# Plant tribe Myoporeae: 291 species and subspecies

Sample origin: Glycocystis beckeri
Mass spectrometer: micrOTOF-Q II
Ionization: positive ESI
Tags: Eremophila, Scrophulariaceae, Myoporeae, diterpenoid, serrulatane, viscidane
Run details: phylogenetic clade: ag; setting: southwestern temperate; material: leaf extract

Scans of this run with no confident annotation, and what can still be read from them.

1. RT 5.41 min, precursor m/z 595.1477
strong (>30%): 287.0545 [C15H11O6+] 449.1114 [C21H21O11+]
medium (5-30%): 288.0609 450.1026 289.0757 85.0253
weak (<5%): 129.0560 451.1033 450.1643 71.0504 147.0728 287.1792
Result: C30H27O13+; most likely C30H26O13 as [M+H]+. No structure assigned. Likely class: Flavonoids.
Possible structures for C30H26O13 [M+H]+ (probability): Tiliroside, O=C(C=Cc1ccc(O)cc1)OCC1OC(Oc2c(-c3ccc(O)cc3)oc3cc(O)cc(O)c3c2=O)C(O)C(O)C1O: 10% | buddlenoid A, O=C(C=Cc1ccc(O)cc1)OCC1OC(Oc2cc(O)c3c(=O)c(O)c(-c4ccc(O)cc4)oc3c2)C(O)C(O)C1O: 5% | O=C(C=Cc1ccc(O)cc1)OCC1OC(Oc2cc3c(O)cc(=O)cc-3oc2-c2ccc(O)c(O)c2)C(O)C(O)C1O: 4% | 7-O-(4-Hydroxycinnamoyl) astragalin, O=C(C=Cc1ccc(O)cc1)Oc1cc(O)c2c(=O)c(OC3OC(CO)C(O)C(O)C3O)c(-c3ccc(O)cc3)oc2c1: 3% | not listed: 78%

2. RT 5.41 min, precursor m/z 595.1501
strong (>30%): 287.0551 [C15H11O6+] 449.1080 [C21H21O11+]
medium (5-30%): 288.0570 450.1081 85.0272 [C4H5O2+]
weak (<5%): 289.0739 71.0476 129.0558 130.0623 179.0794 451.2973
Result: C30H27O13+; most likely C30H26O13 as [M+H]+. No structure assigned. Likely class: Flavonoids.
Possible structures for C30H26O13 [M+H]+ (probability): Tiliroside, O=C(C=Cc1ccc(O)cc1)OCC1OC(Oc2c(-c3ccc(O)cc3)oc3cc(O)cc(O)c3c2=O)C(O)C(O)C1O: 10% | buddlenoid A, O=C(C=Cc1ccc(O)cc1)OCC1OC(Oc2cc(O)c3c(=O)c(O)c(-c4ccc(O)cc4)oc3c2)C(O)C(O)C1O: 5% | O=C(C=Cc1ccc(O)cc1)OCC1OC(Oc2cc3c(O)cc(=O)cc-3oc2-c2ccc(O)c(O)c2)C(O)C(O)C1O: 4% | 7-O-(4-Hydroxycinnamoyl) astragalin, O=C(C=Cc1ccc(O)cc1)Oc1cc(O)c2c(=O)c(OC3OC(CO)C(O)C(O)C3O)c(-c3ccc(O)cc3)oc2c1: 3% | not listed: 78%

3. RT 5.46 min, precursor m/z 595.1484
strong (>30%): 287.0553 [C15H11O6+] 449.1083 [C21H21O11+]
medium (5-30%): 288.0615 450.1168 85.0285 [C4H5O2+] 129.0534 [C6H9O3+] 289.0632
weak (<5%): 71.0501 [C4H7O+] 72.0477 451.1195 355.1713 147.0690 271.0586 286.0237
Result: C30H27O13+; most likely C30H26O13 as [M+H]+. No structure assigned. Likely class: Flavonoids.
Possible structures for C30H26O13 [M+H]+ (probability): Tiliroside, O=C(C=Cc1ccc(O)cc1)OCC1OC(Oc2c(-c3ccc(O)cc3)oc3cc(O)cc(O)c3c2=O)C(O)C(O)C1O: 10% | buddlenoid A, O=C(C=Cc1ccc(O)cc1)OCC1OC(Oc2cc(O)c3c(=O)c(O)c(-c4ccc(O)cc4)oc3c2)C(O)C(O)C1O: 5% | O=C(C=Cc1ccc(O)cc1)OCC1OC(Oc2cc3c(O)cc(=O)cc-3oc2-c2ccc(O)c(O)c2)C(O)C(O)C1O: 4% | 7-O-(4-Hydroxycinnamoyl) astragalin, O=C(C=Cc1ccc(O)cc1)Oc1cc(O)c2c(=O)c(OC3OC(CO)C(O)C(O)C3O)c(-c3ccc(O)cc3)oc2c1: 3% | not listed: 78%

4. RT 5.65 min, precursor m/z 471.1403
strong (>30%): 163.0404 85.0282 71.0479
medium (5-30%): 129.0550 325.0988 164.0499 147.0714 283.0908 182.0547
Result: Reads as metal adduct ion.

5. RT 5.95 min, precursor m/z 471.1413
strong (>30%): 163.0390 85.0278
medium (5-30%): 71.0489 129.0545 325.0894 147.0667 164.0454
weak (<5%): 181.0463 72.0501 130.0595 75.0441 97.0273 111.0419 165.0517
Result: Reads as metal adduct ion.

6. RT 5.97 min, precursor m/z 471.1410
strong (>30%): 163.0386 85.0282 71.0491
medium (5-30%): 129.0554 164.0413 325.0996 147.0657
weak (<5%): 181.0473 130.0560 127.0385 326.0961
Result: Reads as metal adduct ion.

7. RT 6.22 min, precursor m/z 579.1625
strong (>30%): 271.0602 [C15H11O5+] 433.1126 [C21H21O10+]
medium (5-30%): 273.0756 [C15H13O5+] 272.0625 434.1180 85.0284 [C4H5O2+] 71.0495 [C4H7O+] 129.0531 [C6H9O3+]
weak (<5%): 147.0656 [C6H11O4+] 435.1166
Result: C27H31O14+; most likely C27H30O14 as [M+H]+. No structure assigned. A better scan would help confirm this.

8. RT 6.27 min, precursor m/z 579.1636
strong (>30%): 271.0602 [C15H11O5+] 433.1116 [C21H21O10+]
medium (5-30%): 272.0636 434.1139 273.0746 [C15H13O5+] 85.0286 [C4H5O2+] 129.0546 [C6H9O3+] 71.0477 [C4H7O+]
weak (<5%): 435.1264 147.0676
Result: Tentatively Isorhoifolin, CC1OC(OCC2OC(Oc3cc(O)c4c(=O)cc(-c5ccc(O)cc5)oc4c3)C(O)C(O)C2O)C(O)C(O)C1O or a related isomer (C27H30O14, [M+H]+).
Possible structures for C27H30O14 [M+H]+ (probability): Isorhoifolin, CC1OC(OCC2OC(Oc3cc(O)c4c(=O)cc(-c5ccc(O)cc5)oc4c3)C(O)C(O)C2O)C(O)C(O)C1O: 68% | not listed: 32%

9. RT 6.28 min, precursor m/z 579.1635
strong (>30%): 271.0600 [C15H11O5+] 433.1131 [C21H21O10+]
medium (5-30%): 272.0621 434.1139 273.0740 [C15H13O5+] 85.0283 [C4H5O2+] 129.0543 [C6H9O3+]
weak (<5%): 71.0485 147.0654
Result: Tentatively Isorhoifolin, CC1OC(OCC2OC(Oc3cc(O)c4c(=O)cc(-c5ccc(O)cc5)oc4c3)C(O)C(O)C2O)C(O)C(O)C1O or a related isomer (C27H30O14, [M+H]+).
Possible structures for C27H30O14 [M+H]+ (probability): Isorhoifolin, CC1OC(OCC2OC(Oc3cc(O)c4c(=O)cc(-c5ccc(O)cc5)oc4c3)C(O)C(O)C2O)C(O)C(O)C1O: 68% | not listed: 32%

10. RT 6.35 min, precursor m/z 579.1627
strong (>30%): 271.0600 [C15H11O5+] 433.1124 [C21H21O10+]
medium (5-30%): 272.0631 434.1157 85.0287 [C4H5O2+]
weak (<5%): 129.0561 71.0482
Result: Tentatively Isorhoifolin, CC1OC(OCC2OC(Oc3cc(O)c4c(=O)cc(-c5ccc(O)cc5)oc4c3)C(O)C(O)C2O)C(O)C(O)C1O or a related isomer (C27H30O14, [M+H]+).
Possible structures for C27H30O14 [M+H]+ (probability): Isorhoifolin, CC1OC(OCC2OC(Oc3cc(O)c4c(=O)cc(-c5ccc(O)cc5)oc4c3)C(O)C(O)C2O)C(O)C(O)C1O: 68% | not listed: 32%

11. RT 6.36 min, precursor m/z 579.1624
strong (>30%): 271.0594 [C15H11O5+] 433.1117 [C21H21O10+]
medium (5-30%): 272.0619 434.1138 85.0285 [C4H5O2+]
weak (<5%): 129.0534 71.0488
Result: Tentatively Isorhoifolin, CC1OC(OCC2OC(Oc3cc(O)c4c(=O)cc(-c5ccc(O)cc5)oc4c3)C(O)C(O)C2O)C(O)C(O)C1O or a related isomer (C27H30O14, [M+H]+).
Possible structures for C27H30O14 [M+H]+ (probability): Isorhoifolin, CC1OC(OCC2OC(Oc3cc(O)c4c(=O)cc(-c5ccc(O)cc5)oc4c3)C(O)C(O)C2O)C(O)C(O)C1O: 68% | not listed: 32%

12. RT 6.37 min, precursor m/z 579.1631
strong (>30%): 271.0603 [C15H11O5+] 433.1120 [C21H21O10+]
medium (5-30%): 272.0630 434.1181
weak (<5%): 85.0285 [C4H5O2+] 129.0544 71.0488
Result: Tentatively Isorhoifolin, CC1OC(OCC2OC(Oc3cc(O)c4c(=O)cc(-c5ccc(O)cc5)oc4c3)C(O)C(O)C2O)C(O)C(O)C1O or a related isomer (C27H30O14, [M+H]+).
Possible structures for C27H30O14 [M+H]+ (probability): Isorhoifolin, CC1OC(OCC2OC(Oc3cc(O)c4c(=O)cc(-c5ccc(O)cc5)oc4c3)C(O)C(O)C2O)C(O)C(O)C1O: 68% | not listed: 32%

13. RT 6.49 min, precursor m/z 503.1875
strong (>30%): 147.0430 [C9H7O2+]
medium (5-30%): 137.0581 [C8H9O2+] 179.0681 [C10H11O3+] 175.0753 [C11H11O2+] 309.0951 [C15H17O7+] 311.1280 [C19H19O4+] 165.0563 [C9H9O3+] 291.0914 323.1279 [C20H19O4+] 161.0599 [C10H9O2+] 163.0787
weak (<5%): 85.0283 292.0993 138.0776
Result: Tentatively Dehydrodiconiferyl alcohol 4-O-beta-D-glucopyranoside, COc1cc(C2Oc3c(OC)cc(C=CCO)cc3C2CO)ccc1OC1OC(CO)C(O)C(O)C1O or a related isomer (C26H32O11, [M+H-H2O]+). A better scan would help confirm this.
Possible structures for C26H32O11 [M+H-H2O]+ (probability): Dehydrodiconiferyl alcohol 4-O-beta-D-glucopyranoside, COc1cc(C2Oc3c(OC)cc(C=CCO)cc3C2CO)ccc1OC1OC(CO)C(O)C(O)C1O: 19% | not listed: 81%

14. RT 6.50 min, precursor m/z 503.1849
strong (>30%): 147.0433 [C9H7O2+]
medium (5-30%): 137.0597 [C8H9O2+] 175.0735 [C11H11O2+] 165.0567 291.0909 179.0705 [C10H11O3+] 311.1223 309.0919 199.0737 [C13H11O2+] 85.0297 [C4H5O2+] 161.0604 [C10H9O2+] 323.1355 [C13H23O9+] 148.0472 180.0737
Result: Tentatively Dehydrodiconiferyl alcohol 4-O-beta-D-glucopyranoside, COc1cc(C2Oc3c(OC)cc(C=CCO)cc3C2CO)ccc1OC1OC(CO)C(O)C(O)C1O or a related isomer (C26H32O11, [M+H-H2O]+). A better scan would help confirm this.
Possible structures for C26H32O11 [M+H-H2O]+ (probability): Dehydrodiconiferyl alcohol 4-O-beta-D-glucopyranoside, COc1cc(C2Oc3c(OC)cc(C=CCO)cc3C2CO)ccc1OC1OC(CO)C(O)C(O)C1O: 19% | not listed: 81%

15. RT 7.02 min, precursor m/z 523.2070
strong (>30%): 121.1014 [C9H13+] 149.0959 [C10H13O+] 93.0680 [C7H9+] 167.1059 [C10H15O2+]
medium (5-30%): 311.1462 [C16H23O6+] 177.0521 293.1339 149.0648 107.0838 [C8H11+] 127.0390 [C6H7O3+] 145.0482 [C6H9O4+] 311.2096 [C14H31O7+] 122.1068 150.1151
Result: C22H35O14+; most likely C22H34O14 as [M+H]+. No structure assigned.
